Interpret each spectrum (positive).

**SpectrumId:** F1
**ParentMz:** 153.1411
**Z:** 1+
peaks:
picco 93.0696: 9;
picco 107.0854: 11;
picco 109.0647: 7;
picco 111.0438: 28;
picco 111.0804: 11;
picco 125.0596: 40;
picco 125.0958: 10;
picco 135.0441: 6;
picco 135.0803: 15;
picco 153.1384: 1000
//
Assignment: Unassigned. It comes off at 6.5 min.

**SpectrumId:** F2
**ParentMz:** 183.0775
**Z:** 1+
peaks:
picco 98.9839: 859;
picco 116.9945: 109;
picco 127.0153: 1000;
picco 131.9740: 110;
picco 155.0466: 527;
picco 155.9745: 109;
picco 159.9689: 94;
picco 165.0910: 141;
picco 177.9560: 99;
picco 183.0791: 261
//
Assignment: Mass differences fit C2H4 to 155.0466, C4H8 to 127.0153. Tentatively Triethyl phosphate, CCOP(=O)(OCC)OCC (C6H15O4P, [M+H]+). The call may need more than this one scan. Estimated probability 0.64. It comes off at 6.5 min.
Ranked candidates for C6H15O4P [M+H]+: Triethyl phosphate, CCOP(=O)(OCC)OCC: 64%; something else: 36%

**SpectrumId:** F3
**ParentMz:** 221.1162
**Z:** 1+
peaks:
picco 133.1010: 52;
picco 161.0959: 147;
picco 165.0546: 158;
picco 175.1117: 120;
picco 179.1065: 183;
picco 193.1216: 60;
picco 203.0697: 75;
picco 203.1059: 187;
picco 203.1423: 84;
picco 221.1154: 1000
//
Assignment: Mass differences fit H2O to 203.1059, C2H2O to 179.1065, C4H8 to 165.0546, C2H4O2 to 161.0959. Tentative composition C13H17O3+. The call may need more than this one scan. Estimated probability 0.77. It comes off at 6.9 min.

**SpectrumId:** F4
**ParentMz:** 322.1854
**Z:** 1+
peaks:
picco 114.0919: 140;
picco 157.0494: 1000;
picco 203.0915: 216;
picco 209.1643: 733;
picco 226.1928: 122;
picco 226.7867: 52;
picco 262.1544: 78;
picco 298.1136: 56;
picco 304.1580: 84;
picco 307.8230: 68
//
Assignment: Tentative composition C14H28NO7+. The call may need more than this one scan. Estimated probability 0.59. It comes off at 6.9 min.

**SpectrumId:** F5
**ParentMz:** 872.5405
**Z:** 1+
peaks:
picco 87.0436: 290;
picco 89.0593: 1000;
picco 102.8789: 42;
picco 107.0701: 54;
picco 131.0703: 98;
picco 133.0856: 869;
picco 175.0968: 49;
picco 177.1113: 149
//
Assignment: [M+NH4]+ of C38H78O20, probably OCCOCCOCCOCCOCCOCCOCCOCCOCCOCCOCCOCCOCCOCCOCCOCCOCCOCCOCCO. Estimated probability 0.72. It comes off at 6.9 min.
Ranked candidates for C38H78O20 [M+NH4]+: OCCOCCOCCOCCOCCOCCOCCOCCOCCOCCOCCOCCOCCOCCOCCOCCOCCOCCOCCO: 72%; something else: 28%

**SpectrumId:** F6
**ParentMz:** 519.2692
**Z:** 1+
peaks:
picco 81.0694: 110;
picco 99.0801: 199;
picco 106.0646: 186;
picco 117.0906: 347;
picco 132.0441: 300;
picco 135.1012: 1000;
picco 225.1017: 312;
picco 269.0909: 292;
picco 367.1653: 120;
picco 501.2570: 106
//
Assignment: Small ions: 135.1012 C6H15O3+, 106.0646 C7H8N+, 81.0694 C6H9+. Tentative formulas, best first: C27H39N2O8+, score 0.36. It comes off at 7.0 min.

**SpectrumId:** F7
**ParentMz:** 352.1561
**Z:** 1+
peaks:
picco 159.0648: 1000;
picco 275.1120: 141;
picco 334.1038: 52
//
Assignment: Tentatively [2-acetyloxy-3-(2,3-diacetyloxypropoxy)propyl] acetate, CC(=O)OCC(COCC(COC(C)=O)OC(C)=O)OC(C)=O or a related isomer (C14H22O9, [M+NH4]+). Estimated probability 0.51. It comes off at 7.0 min.
Ranked candidates for C14H22O9 [M+NH4]+: [2-acetyloxy-3-(2,3-diacetyloxypropoxy)propyl] acetate, CC(=O)OCC(COCC(COC(C)=O)OC(C)=O)OC(C)=O: 27%; CC(=O)OCC(COC(C)=O)OC(COC(C)=O)COC(C)=O: 13%; CC(=O)OCC(COC(C)=O)OCC(COC(C)=O)OC(C)=O: 9%; something else: 51%

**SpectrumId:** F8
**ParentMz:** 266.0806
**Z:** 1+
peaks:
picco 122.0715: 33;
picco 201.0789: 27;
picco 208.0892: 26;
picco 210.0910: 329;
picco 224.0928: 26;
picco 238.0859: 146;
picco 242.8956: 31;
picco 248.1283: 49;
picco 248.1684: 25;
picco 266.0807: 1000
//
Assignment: Mass differences fit CO to 238.0859. Tentative composition C16H12NO3+. A better scan would help confirm this. Estimated probability 0.81. It comes off at 7.1 min.

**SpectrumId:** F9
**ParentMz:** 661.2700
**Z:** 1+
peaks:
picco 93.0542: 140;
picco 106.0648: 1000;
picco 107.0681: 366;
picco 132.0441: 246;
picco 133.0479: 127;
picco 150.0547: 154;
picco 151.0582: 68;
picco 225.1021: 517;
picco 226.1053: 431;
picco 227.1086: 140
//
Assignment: Small ions: 106.0648 C7H8N+, 93.0542 C3H9O3+. It comes off at 7.1 min.

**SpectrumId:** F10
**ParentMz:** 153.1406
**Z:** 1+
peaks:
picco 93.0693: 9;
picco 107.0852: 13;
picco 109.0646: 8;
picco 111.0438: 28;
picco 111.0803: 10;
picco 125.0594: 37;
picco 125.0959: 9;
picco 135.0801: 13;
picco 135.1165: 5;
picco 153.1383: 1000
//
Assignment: No annotation. It comes off at 7.2 min.

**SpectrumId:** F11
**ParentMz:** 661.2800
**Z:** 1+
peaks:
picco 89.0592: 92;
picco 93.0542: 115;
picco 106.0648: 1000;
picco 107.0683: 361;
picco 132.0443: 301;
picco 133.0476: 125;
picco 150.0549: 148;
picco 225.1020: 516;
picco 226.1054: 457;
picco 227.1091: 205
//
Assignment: Small ions: 106.0648 C7H8N+, 93.0542 C3H9O3+, 89.0592 C4H9O2+. It comes off at 7.2 min.

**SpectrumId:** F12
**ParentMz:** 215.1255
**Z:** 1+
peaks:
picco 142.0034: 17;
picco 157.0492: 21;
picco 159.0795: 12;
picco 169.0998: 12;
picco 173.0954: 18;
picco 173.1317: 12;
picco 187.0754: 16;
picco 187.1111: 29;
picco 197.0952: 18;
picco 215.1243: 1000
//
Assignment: No annotation. It comes off at 7.4 min.

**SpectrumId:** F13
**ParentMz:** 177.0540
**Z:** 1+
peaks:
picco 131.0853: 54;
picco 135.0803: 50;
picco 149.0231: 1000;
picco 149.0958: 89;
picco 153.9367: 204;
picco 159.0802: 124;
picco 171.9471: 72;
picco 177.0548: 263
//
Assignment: Mass differences fit C2H4 to 149.0231. Tentative composition C10H9O3+. Estimated probability 0.57. It comes off at 7.8 min.
Ranked candidates for C10H10O4 [M+H-H2O]+: Monoethyl phthalate, CCOC(=O)c1ccccc1C(=O)O: 12%; something else: 88%

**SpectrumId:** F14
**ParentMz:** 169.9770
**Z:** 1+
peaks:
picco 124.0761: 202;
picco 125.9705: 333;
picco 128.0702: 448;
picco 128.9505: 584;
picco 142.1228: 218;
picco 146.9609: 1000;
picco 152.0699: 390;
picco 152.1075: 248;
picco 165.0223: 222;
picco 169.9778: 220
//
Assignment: Unknown. It comes off at 7.8 min.

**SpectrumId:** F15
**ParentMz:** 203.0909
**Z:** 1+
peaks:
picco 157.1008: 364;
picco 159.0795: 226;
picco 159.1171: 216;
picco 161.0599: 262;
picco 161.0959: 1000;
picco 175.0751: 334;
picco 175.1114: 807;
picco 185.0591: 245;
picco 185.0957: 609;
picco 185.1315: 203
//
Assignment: Unassigned. It comes off at 7.8 min.

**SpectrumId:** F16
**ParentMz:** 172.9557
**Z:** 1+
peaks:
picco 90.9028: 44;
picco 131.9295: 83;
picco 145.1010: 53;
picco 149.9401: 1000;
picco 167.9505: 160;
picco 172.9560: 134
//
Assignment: Reads as inorganic or metal-containing ion. Estimated probability 0.80. It comes off at 7.9 min.

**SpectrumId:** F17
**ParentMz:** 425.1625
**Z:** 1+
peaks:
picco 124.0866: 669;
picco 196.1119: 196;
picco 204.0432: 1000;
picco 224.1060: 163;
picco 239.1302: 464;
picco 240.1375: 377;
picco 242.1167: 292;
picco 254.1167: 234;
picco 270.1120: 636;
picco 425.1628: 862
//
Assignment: Tentative formulas, best first: C22H25N4O3S+, score 0.19. It comes off at 8.0 min.

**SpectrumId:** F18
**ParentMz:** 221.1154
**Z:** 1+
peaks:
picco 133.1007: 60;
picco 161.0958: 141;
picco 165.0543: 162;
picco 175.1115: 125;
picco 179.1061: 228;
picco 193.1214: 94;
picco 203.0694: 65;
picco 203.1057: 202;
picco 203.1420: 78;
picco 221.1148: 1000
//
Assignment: Mass differences fit H2O to 203.1057, C2H2O to 179.1061, C4H8 to 165.0543, C2H4O2 to 161.0958. Small ions: 133.1007 C10H13+. Tentative formulas, best first: C13H17O3+, score 0.90. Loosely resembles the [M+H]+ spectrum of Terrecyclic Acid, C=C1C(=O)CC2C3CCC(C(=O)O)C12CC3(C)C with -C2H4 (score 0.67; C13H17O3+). It comes off at 8.1 min.

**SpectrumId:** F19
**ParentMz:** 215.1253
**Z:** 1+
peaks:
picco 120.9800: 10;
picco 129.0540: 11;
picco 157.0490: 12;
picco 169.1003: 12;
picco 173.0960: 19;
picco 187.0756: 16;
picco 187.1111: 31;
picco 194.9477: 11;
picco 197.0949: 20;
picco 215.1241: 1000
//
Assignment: No annotation. It comes off at 8.1 min.

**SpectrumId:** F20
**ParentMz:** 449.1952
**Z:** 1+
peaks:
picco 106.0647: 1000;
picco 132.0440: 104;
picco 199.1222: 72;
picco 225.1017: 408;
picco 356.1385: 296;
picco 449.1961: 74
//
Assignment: Tentative composition C28H25N4O2+. Estimated probability 0.80. It comes off at 8.2 min.
Ranked candidates for C28H24N4O2 [M+H]+: Nc1ccc(Cc2ccc(NC(=O)Nc3ccc(Cc4ccc(N=C=O)cc4)cc3)cc2)cc1: 12%; O=C1Nc2ccc(cc2)Cc2ccc(cc2)NC(=O)Nc2ccc(cc2)Cc2ccc(cc2)N1 (in silico): 4%; something else: 84%

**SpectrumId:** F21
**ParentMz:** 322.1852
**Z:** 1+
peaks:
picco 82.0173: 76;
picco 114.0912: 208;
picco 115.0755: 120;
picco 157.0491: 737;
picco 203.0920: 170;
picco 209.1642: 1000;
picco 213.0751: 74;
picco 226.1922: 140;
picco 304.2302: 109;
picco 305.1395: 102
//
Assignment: Tentative composition C14H28NO7+. The call may need more than this one scan. It comes off at 8.2 min.

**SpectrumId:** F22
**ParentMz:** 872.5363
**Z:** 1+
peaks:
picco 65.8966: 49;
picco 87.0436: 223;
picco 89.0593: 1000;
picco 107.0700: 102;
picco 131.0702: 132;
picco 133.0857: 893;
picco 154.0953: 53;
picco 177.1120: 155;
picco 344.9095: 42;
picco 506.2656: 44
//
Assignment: [M+NH4]+ of C38H78O20, probably OCCOCCOCCOCCOCCOCCOCCOCCOCCOCCOCCOCCOCCOCCOCCOCCOCCOCCOCCO. Class: Organooxygen compounds. Estimated probability 0.71. It comes off at 8.3 min.
Ranked candidates for C38H78O20 [M+NH4]+: OCCOCCOCCOCCOCCOCCOCCOCCOCCOCCOCCOCCOCCOCCOCCOCCOCCOCCOCCO: 71%; something else: 29%

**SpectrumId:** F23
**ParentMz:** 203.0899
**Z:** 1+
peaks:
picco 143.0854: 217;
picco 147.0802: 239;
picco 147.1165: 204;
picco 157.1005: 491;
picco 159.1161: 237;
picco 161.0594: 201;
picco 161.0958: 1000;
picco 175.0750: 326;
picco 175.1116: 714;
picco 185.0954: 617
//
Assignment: Small ions: 157.1005 C12H13+, 143.0854 C11H11+. It comes off at 8.3 min.

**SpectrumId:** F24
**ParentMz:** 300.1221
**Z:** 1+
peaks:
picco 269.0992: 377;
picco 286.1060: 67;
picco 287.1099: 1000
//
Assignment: Tentative composition C17H18NO4+. Much of the strong signal is not assigned to this ion. It comes off at 8.3 min.

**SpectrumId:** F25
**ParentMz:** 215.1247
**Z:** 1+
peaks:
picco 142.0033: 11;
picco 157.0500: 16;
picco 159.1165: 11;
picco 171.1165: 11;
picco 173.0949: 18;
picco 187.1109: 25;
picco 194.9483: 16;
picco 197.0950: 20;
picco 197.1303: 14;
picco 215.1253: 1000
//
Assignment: Unassigned. It comes off at 8.5 min.

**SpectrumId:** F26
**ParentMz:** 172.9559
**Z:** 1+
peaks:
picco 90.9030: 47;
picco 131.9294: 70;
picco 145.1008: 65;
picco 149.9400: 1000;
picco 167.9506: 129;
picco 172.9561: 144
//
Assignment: Reads as inorganic or metal-containing ion. Estimated probability 0.80. It comes off at 8.5 min.

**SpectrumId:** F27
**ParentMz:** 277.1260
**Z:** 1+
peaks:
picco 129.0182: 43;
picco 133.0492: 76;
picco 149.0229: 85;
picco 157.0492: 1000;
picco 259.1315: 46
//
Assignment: [M+H]+ of C12H20O7; probably Triethyl citrate, CCOC(=O)CC(O)(CC(=O)OCC)C(=O)OCC or a near isomer. Class: Carboxylic acids and derivatives. Estimated probability 0.78. It comes off at 8.8 min.
Ranked candidates for C12H20O7 [M+H]+: Triethyl citrate, CCOC(=O)CC(O)(CC(=O)OCC)C(=O)OCC: 45%; something else: 55%

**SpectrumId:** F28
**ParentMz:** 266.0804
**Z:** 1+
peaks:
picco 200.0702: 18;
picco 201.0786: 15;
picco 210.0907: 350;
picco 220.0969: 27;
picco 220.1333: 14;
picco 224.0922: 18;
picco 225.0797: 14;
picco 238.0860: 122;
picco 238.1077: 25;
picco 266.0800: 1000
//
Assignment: Mass differences fit CO to 238.0860. Tentative formulas, best first: C16H12NO3+, score 0.79. The first would be C16H11NO3 as [M+H]+. It comes off at 9.0 min.

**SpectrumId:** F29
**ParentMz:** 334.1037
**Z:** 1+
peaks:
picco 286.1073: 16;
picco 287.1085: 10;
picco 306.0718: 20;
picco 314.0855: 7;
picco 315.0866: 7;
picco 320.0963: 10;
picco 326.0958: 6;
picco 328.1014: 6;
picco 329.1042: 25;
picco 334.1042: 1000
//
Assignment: Mass differences fit C2H4 to 306.0718. Ion formula C18H17NNaO4+; adduct and structure open. Another ion of the same compound would help confirm this. It comes off at 9.0 min.

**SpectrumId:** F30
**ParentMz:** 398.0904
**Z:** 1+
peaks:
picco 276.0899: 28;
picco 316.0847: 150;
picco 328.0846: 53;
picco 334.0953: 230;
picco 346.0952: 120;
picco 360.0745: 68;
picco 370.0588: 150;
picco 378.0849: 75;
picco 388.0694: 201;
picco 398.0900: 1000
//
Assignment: Mass differences fit HF to 378.0849, C2H4 to 370.0588. It comes off at 9.1 min.

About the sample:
Instrument: LTQ Orbitrap Elite
Run details: run type: pooled QC
Study: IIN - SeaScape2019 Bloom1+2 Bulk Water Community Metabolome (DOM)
